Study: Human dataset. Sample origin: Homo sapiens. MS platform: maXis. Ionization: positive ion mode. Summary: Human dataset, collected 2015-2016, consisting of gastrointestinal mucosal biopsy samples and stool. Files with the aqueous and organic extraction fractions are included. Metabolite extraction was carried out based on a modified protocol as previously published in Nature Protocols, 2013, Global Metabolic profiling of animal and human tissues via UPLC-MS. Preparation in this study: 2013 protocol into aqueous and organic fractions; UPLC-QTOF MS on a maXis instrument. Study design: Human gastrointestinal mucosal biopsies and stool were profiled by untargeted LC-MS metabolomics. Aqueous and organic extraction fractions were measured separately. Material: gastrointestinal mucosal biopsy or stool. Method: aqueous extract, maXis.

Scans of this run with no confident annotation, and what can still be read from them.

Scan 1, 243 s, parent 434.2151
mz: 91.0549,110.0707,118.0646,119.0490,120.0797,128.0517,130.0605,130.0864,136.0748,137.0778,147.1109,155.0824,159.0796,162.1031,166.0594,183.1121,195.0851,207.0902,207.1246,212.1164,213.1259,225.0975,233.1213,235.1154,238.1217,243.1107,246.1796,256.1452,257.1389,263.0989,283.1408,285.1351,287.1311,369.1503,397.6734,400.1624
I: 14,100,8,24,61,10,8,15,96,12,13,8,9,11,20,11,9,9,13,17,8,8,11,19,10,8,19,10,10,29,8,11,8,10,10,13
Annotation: By mass alone: 118.0646 C8H8N+, 91.0549 C7H7+.

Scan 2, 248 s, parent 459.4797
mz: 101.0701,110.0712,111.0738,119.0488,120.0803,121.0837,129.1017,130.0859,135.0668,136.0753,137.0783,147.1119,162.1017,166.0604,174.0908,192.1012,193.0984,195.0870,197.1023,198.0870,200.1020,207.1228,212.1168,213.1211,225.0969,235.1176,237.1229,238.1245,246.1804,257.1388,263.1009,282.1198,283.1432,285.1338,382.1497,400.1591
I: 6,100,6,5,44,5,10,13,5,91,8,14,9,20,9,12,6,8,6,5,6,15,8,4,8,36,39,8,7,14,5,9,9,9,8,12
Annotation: By mass alone: 147.1119 C6H15N2O2+, 101.0701 C4H9N2O+.

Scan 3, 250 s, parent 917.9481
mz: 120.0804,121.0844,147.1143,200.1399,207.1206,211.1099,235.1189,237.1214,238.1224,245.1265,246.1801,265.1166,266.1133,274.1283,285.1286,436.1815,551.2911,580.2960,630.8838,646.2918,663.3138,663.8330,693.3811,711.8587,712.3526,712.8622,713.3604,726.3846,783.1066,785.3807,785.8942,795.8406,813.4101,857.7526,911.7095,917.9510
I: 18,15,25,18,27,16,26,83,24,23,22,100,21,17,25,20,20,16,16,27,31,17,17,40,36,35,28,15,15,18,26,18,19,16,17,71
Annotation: By mass alone: 121.0844 C5H13O3+.

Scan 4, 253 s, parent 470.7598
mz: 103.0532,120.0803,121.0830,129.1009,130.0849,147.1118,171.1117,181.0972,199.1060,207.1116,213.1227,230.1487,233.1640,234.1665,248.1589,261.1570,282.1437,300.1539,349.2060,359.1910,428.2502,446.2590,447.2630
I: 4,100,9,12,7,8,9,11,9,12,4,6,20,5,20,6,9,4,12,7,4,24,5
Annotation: By mass alone: 147.1118 C6H15N2O2+.

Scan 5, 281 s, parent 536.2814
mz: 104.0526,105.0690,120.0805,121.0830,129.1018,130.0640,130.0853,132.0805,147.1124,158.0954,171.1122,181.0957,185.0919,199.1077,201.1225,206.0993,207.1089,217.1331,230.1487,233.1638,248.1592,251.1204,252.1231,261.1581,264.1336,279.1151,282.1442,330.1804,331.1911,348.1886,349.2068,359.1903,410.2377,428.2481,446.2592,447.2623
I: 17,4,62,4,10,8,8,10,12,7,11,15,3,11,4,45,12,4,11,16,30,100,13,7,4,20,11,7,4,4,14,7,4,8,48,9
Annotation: Tentative composition C28H42NO9+. The call may need more than this one scan. Much of the strong signal is not assigned to this ion.

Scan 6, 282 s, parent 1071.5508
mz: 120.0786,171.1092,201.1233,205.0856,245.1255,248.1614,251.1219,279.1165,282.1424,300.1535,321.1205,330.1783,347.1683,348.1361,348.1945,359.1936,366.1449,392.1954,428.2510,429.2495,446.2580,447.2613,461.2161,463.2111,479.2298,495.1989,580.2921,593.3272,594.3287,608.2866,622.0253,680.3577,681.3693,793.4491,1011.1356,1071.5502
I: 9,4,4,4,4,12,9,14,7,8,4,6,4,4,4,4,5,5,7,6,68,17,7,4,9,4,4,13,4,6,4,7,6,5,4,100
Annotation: Tentatively CSCCC(N)C(=O)NC(Cc1ccccc1)C(=O)NC(CC(C)C)C(=O)NC(CO)C(=O)NC(Cc1ccccc1)C(=O)N1CCCC1C(=O)NC(C(=O)NC(C(=O)NC(CCCCN)C(=O)O)C(C)O)C(C)O or a related isomer (C51H78N10O13S, [M+H]+). Estimated probability 0.51.
Fragment ions: 201.1233 C9H17N2O3+; 1071.5502 C51H79N10O13S+ precursor

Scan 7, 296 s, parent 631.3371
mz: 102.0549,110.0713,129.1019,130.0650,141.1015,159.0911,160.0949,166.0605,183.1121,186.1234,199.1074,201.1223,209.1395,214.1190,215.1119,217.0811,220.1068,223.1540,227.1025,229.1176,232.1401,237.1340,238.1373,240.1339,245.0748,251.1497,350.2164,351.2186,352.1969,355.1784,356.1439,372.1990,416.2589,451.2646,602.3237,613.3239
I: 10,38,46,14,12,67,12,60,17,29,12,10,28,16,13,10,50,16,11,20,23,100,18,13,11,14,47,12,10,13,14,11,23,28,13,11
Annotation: Neutral losses: H2O to 613.3239. By mass alone: 130.0650 C9H8N+, 102.0549 C4H8NO2+.

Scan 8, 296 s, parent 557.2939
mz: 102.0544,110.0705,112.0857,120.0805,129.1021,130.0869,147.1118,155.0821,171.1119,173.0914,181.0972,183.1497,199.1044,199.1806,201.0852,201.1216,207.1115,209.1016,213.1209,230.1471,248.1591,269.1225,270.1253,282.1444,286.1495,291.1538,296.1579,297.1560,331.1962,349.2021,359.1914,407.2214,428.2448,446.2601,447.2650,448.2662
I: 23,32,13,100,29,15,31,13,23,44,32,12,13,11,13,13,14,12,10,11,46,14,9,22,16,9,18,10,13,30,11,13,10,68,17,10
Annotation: By mass alone: 147.1118 C6H15N2O2+, 130.0869 C6H12NO2+, 102.0544 C4H8NO2+.

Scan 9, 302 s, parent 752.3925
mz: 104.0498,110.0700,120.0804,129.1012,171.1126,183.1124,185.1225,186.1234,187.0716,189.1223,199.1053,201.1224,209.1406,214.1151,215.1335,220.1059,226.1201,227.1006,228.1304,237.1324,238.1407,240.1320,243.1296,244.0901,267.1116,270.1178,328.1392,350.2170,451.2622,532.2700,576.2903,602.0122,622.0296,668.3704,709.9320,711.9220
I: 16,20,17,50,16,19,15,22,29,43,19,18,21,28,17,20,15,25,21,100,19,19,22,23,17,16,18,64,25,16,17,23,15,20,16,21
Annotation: By mass alone: 104.0498 C7H6N+.

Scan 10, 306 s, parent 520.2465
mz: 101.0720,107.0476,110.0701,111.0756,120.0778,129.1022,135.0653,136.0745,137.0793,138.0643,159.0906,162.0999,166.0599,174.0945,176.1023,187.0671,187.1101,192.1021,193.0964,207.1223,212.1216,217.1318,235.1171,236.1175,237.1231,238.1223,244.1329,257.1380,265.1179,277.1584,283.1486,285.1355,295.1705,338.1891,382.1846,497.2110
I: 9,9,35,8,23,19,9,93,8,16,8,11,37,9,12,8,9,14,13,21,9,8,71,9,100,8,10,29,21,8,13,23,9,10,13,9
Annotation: By mass alone: 101.0720 C4H9N2O+.

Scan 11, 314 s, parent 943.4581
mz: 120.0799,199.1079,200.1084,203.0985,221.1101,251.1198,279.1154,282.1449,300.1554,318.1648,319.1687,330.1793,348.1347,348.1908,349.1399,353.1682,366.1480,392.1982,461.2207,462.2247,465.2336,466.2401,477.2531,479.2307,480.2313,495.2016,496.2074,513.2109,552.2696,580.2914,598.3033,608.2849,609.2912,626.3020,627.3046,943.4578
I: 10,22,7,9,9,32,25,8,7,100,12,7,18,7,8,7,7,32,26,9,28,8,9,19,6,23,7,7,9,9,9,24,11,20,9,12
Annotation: Tentative composition C45H67N8O12S+. Estimated probability 0.62.

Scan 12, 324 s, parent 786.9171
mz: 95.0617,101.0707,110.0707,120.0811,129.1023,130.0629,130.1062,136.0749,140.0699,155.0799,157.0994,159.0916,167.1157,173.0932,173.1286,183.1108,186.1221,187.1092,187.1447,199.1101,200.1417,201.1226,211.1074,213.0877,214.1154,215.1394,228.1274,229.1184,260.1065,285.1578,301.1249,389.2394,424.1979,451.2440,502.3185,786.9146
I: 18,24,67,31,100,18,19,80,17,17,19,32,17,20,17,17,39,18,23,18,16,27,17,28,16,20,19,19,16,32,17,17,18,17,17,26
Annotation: By mass alone: 101.0707 C4H9N2O+.

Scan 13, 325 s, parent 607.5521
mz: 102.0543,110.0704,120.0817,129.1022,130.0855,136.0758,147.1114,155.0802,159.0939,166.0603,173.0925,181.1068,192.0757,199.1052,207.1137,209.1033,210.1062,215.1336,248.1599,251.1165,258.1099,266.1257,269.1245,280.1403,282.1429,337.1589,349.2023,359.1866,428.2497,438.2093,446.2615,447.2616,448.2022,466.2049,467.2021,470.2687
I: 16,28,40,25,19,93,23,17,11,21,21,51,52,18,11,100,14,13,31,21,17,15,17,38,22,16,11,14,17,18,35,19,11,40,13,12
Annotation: By mass alone: 147.1114 C6H15N2O2+, 102.0543 C4H8NO2+.

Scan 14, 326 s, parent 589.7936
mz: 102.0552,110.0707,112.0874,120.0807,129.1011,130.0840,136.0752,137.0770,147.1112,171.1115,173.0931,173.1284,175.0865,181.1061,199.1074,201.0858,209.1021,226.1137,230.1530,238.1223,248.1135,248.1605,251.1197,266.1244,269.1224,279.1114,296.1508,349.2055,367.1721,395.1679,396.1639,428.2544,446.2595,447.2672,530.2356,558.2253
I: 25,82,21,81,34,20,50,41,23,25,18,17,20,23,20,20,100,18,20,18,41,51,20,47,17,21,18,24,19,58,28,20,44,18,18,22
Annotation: By mass alone: 147.1112 C6H15N2O2+, 102.0552 C4H8NO2+.

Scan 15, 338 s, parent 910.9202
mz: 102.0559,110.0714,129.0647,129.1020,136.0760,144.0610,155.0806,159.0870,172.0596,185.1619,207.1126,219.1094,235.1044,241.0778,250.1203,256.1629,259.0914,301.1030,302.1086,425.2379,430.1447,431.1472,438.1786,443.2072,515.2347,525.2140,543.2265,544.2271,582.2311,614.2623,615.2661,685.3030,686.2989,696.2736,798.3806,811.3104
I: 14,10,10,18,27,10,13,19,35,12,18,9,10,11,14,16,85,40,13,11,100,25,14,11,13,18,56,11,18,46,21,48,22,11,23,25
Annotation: By mass alone: 102.0559 C4H8NO2+.
